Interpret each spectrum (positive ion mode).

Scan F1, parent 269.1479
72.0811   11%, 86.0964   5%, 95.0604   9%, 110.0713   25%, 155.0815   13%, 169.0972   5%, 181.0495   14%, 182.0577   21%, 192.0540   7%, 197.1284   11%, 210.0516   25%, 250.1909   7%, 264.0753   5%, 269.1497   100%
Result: Tentative composition C13H21N2O4+. This scan alone may not settle the call. (p = 0.70). Retention time: 1.0 min.
Assigned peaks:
  72.0811: C4H10N+
  86.0964: C5H12N+
  95.0604: C5H7N2+
  155.0815: C7H11N2O2+
  169.0972: C8H13N2O2+
  181.0495: C9H9O4+
  182.0577: C9H10O4+•
  197.1284: C10H17N2O2+
  269.1497: precursor

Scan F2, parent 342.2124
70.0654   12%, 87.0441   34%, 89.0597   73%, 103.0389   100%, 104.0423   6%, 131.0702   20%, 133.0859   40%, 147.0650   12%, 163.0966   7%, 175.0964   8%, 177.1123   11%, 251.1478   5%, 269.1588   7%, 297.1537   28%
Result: Tentatively CCOC(=O)COCCOCCOCCOCCOCCO or a related isomer (C14H28O8, [M+NH4]+). (p = 0.51). Retention time: 1.3 min.
Assigned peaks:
  87.0441: C4H7O2+
  89.0597: C4H9O2+
  103.0389: C4H7O3+
  131.0702: C6H11O3+
  147.0650: C6H11O4+
  163.0966: C7H15O4+
  175.0964: C8H15O4+
  177.1123: C8H17O4+
  251.1478: C11H23O6+
  269.1588: C11H25O7+
  297.1537: C12H25O8+
Possible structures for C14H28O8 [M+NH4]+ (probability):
  CCOC(=O)COCCOCCOCCOCCOCCO: 0.42
  other: 0.58

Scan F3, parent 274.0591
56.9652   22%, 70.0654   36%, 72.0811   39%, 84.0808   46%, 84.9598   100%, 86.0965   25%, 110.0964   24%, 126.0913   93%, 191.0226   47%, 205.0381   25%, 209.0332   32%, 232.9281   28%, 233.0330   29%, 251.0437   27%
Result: Small ions: 126.0913 C7H12NO+, 110.0964 C7H12N+, 86.0965 C5H12N+, 84.0808 C5H10N+, 72.0811 C4H10N+, 70.0654 C4H8N+. Formula: undetermined. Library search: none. Retention time: 1.0 min.

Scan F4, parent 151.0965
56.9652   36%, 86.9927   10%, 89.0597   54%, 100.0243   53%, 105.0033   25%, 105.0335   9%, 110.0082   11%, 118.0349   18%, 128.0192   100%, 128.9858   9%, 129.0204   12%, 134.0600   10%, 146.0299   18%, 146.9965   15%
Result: C6H15O4+; most likely C6H14O4 as [M+H]+. No structure assigned. Retention time: 1.0 min.

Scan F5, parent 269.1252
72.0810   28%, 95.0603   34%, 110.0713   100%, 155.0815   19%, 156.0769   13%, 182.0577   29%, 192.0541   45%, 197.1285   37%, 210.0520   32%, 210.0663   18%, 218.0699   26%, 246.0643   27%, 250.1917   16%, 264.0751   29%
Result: Mass differences fit C3H9N to 210.0520. Small ions: 155.0815 C7H11N2O2+, 110.0713 C5H8N3+, 95.0603 C5H7N2+, 72.0810 C4H10N+. Formula: undetermined. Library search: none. Retention time: 1.3 min.

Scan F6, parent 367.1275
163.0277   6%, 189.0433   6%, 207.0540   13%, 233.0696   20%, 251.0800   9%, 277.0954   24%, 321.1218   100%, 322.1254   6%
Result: Mass differences fit CH2O2 to 321.1218. Candidate ion formulas, none certain: C12H23N4O7S+ (91% of fragment height). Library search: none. Retention time: 1.1 min.

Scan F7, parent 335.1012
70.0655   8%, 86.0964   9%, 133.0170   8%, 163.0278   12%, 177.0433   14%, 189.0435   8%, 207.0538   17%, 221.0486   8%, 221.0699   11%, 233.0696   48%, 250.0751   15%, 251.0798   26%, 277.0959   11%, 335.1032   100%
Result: Likely metal adduct ion. (p = 0.61). Retention time: 1.2 min.

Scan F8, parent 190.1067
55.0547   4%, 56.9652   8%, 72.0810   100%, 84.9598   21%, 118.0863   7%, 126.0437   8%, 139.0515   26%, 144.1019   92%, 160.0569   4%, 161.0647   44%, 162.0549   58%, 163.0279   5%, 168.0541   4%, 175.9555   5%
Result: The ion is C8H16NO4+. Likely class: Carboxylic acids and derivatives. This scan alone may not settle the call. (p = 0.98). Retention time: 1.3 min.
Assigned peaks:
  72.0810: C4H10N+
  118.0863: C5H12NO2+
  144.1019: C7H14NO2+

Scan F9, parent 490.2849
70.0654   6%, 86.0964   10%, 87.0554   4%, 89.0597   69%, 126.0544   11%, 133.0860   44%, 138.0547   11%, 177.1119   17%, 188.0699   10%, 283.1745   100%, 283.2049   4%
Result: Candidate ion formulas, none certain: C20H44NO12+ (84% of fragment height). If C20H44NO12+: fragments: 283.1745 C12H27O7+, 188.0699 C11H10NO2+, 177.1119 C8H17O4+, 89.0597 C4H9O2+. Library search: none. Retention time: 1.1 min.

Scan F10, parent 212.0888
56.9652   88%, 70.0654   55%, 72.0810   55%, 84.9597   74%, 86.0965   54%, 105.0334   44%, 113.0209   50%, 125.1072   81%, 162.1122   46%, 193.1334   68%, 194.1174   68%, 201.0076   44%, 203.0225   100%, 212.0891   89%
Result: The ion is C8H15NNaO4+. This ion alone may not settle the call. Retention time: 1.4 min.

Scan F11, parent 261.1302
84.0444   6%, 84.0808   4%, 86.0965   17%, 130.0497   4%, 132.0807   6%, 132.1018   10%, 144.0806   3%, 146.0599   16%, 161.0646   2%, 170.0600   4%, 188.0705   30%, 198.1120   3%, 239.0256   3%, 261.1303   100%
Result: Small ions: 132.1018 C6H14NO2+, 132.0807 C9H10N+, 86.0965 C5H12N+, 84.0444 C4H6NO+. Formula: undetermined. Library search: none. Retention time: 1.1 min.

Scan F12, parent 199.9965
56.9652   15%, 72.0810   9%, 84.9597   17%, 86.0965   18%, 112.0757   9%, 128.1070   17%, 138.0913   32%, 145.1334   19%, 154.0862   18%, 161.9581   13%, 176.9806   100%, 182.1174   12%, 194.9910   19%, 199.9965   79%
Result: Reads as iron adduct ion (FeC2H9N4O2Na+). (p = 0.93). Retention time: 1.1 min.

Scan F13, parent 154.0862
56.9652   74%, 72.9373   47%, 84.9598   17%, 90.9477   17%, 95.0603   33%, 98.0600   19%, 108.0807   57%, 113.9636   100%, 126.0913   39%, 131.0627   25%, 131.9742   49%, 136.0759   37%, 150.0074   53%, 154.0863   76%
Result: The ion is C8H12NO2+. This scan alone may not settle the call. Much of the strong signal is not assigned to this ion. Retention time: 1.1 min.

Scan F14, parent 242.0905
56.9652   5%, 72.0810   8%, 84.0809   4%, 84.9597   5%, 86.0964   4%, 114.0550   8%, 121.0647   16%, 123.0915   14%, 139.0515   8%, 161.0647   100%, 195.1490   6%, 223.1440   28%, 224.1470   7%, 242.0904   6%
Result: Small ions: 123.0915 C7H11N2+, 121.0647 C8H9O+, 114.0550 C5H8NO2+, 72.0810 C4H10N+. Formula: undetermined. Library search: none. Retention time: 1.1 min.

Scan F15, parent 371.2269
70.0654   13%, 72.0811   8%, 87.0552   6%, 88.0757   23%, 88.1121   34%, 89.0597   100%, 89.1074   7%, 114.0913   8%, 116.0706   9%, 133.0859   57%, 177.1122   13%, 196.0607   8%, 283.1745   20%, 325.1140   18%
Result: Small ions: 116.0706 C5H10NO2+, 114.0913 C6H12NO+, 89.1074 C4H13N2+, 89.0597 C4H9O2+, 88.1121 C5H14N+, 88.0757 C4H10NO+, 87.0552 C3H7N2O+, 72.0811 C4H10N+, 70.0654 C4H8N+. Formula: undetermined. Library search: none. Retention time: 1.3 min.

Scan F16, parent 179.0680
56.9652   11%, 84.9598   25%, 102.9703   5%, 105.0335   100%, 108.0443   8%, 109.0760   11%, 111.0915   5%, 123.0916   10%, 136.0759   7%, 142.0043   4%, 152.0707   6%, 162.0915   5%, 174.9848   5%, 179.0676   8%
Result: Tentative composition C8H12NaO3+. This ion alone may not settle the call. (p = 0.78). Retention time: 1.0 min.
Assigned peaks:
  105.0335: C7H5O+
  179.0676: precursor

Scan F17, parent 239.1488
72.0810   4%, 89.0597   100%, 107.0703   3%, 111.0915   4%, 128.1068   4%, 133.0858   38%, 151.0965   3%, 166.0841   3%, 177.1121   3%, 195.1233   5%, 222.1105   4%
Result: [M+H]+ of C10H22O6; probably pentaethylene glycol, OCCOCCOCCOCCOCCO or a near isomer. Likely class: Organooxygen compounds. (p = 0.79). Retention time: 1.0 min.
Assigned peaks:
  89.0597: C4H9O2+
  195.1233: C8H19O5+
Possible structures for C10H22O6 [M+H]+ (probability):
  pentaethylene glycol, OCCOCCOCCOCCOCCO: 0.44
  other: 0.56

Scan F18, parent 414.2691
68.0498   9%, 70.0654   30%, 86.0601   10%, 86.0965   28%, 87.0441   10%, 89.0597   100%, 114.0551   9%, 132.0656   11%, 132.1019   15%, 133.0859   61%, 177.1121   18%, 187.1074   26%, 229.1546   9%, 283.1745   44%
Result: Candidate ion formulas, none certain: C18H40NO9+ (84% of fragment height). If C18H40NO9+: fragment formulas: 283.1745 C12H27O7+, 177.1121 C8H17O4+, 89.0597 C4H9O2+, 87.0441 C4H7O2+. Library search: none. Retention time: 1.1 min.

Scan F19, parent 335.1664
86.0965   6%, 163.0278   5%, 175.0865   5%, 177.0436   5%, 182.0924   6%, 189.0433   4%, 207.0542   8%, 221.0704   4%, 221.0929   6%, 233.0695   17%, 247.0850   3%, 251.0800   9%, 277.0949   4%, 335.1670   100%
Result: Reads as calcium adduct ion (CaC13H31N2O3S+). (p = 0.54). Retention time: 1.1 min.

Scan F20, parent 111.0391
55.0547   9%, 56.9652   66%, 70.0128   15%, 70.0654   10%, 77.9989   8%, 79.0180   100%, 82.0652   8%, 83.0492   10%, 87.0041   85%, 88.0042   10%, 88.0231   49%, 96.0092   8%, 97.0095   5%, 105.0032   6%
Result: Formula: undetermined. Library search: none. Retention time: 1.1 min.

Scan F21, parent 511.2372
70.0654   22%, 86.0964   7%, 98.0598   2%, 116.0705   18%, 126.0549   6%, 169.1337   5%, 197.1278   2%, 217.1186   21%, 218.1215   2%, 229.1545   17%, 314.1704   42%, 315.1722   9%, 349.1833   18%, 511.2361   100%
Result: Mass differences fit C6H10O5 to 349.1833. Small ions: 169.1337 C9H17N2O+, 126.0549 C6H8NO2+, 116.0705 C5H10NO2+, 86.0964 C5H12N+, 70.0654 C4H8N+. Formula: undetermined. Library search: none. Retention time: 1.2 min.

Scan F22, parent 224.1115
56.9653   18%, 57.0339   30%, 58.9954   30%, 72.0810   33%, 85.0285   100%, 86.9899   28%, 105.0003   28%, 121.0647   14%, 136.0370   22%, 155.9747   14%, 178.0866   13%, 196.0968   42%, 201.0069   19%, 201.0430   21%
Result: Small ions: 121.0647 C8H9O+, 72.0810 C4H10N+, 57.0339 C3H5O+. Formula: undetermined. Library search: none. Retention time: 1.3 min.

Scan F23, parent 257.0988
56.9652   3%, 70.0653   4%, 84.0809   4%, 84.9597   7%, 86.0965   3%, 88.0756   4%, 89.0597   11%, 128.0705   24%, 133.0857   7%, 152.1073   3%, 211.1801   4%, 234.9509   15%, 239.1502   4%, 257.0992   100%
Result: Small ions: 128.0705 C6H10NO2+, 89.0597 C4H9O2+, 88.0756 C4H10NO+. Formula: undetermined. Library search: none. Retention time: 1.3 min.

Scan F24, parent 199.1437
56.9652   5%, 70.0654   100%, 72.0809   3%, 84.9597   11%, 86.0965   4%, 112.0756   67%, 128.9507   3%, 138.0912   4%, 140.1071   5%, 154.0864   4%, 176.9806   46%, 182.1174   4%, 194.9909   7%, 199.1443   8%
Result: C10H19N2O2+; most likely C10H18N2O2 as [M+H]+. No structure assigned. (p = 0.82). Retention time: 1.3 min.
Assigned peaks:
  70.0654: C4H8N+
  112.0756: C6H10NO+
  138.0912: C8H12NO+
  140.1071: C8H14NO+
  154.0864: C8H12NO2+
  182.1174: C10H16NO2+
  199.1443: precursor

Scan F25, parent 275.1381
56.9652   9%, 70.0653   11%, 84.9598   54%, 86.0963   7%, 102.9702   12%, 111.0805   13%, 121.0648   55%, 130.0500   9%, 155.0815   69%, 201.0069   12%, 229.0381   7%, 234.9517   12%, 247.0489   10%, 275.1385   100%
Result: C15H19N2O3+; most likely C15H18N2O3 as [M+H]+. No structure assigned. This scan alone may not settle the call. (p = 0.75). Retention time: 1.2 min.
Assigned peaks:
  70.0653: C4H8N+
  86.0963: C5H12N+
  111.0805: C7H11O+
  121.0648: C8H9O+
  130.0500: C5H8NO3+
  155.0815: C7H11N2O2+
  275.1385: precursor

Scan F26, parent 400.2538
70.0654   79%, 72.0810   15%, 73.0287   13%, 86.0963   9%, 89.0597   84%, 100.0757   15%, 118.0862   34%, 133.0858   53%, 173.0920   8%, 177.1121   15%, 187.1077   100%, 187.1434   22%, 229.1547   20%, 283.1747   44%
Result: Small ions: 173.0920 C7H13N2O3+, 118.0862 C5H12NO2+, 100.0757 C5H10NO+, 89.0597 C4H9O2+, 86.0963 C5H12N+, 73.0287 C3H5O2+, 72.0810 C4H10N+, 70.0654 C4H8N+. Formula: undetermined. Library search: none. Retention time: 1.3 min.

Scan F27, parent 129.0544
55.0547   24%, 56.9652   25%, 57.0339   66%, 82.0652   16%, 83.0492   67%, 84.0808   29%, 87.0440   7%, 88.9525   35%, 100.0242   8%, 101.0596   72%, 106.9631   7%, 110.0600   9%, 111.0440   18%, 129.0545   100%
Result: Mass differences fit H2O to 111.0440, CO to 101.0596, CH2O2 to 83.0492, C2H2O3 to 55.0547. Small ions: 111.0440 C6H7O2+, 101.0596 C5H9O2+, 87.0440 C4H7O2+, 83.0492 C5H7O+, 57.0339 C3H5O+, 55.0547 C4H7+. Formula: undetermined. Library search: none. Retention time: 1.1 min.

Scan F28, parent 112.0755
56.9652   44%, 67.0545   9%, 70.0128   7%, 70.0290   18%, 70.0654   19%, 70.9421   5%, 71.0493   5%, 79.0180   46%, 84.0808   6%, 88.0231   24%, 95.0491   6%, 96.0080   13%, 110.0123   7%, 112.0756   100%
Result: The ion is C6H10NO+. Retention time: 1.4 min.

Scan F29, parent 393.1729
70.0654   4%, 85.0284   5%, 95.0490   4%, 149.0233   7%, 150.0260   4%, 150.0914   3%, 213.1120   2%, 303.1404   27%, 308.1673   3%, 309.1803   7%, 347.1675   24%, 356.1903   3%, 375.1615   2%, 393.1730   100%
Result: Tentative composition C19H23F2N4O3+. This scan alone may not settle the call. (p = 0.72). Retention time: 1.4 min.
Assigned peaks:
  70.0654: C4H8N+
  85.0284: C4H5O2+
  95.0490: C6H7O+
  149.0233: C8H5O3+
  150.0914: C9H12NO+
  347.1675: C18H21F2N4O+
  375.1615: C19H21F2N4O2+
  393.1730: precursor

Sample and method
Source: Homo sapiens
Mass spectrometer: Q Exactive
Study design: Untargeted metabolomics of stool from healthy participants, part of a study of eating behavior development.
Extract: ethanol-water (9:1)
Method: C18 RP-UHPLC, Q Exactive, positive mode
Material: stool
Clinical group: healthy
Project: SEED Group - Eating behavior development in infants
Tags: Metabolomics
MassIVE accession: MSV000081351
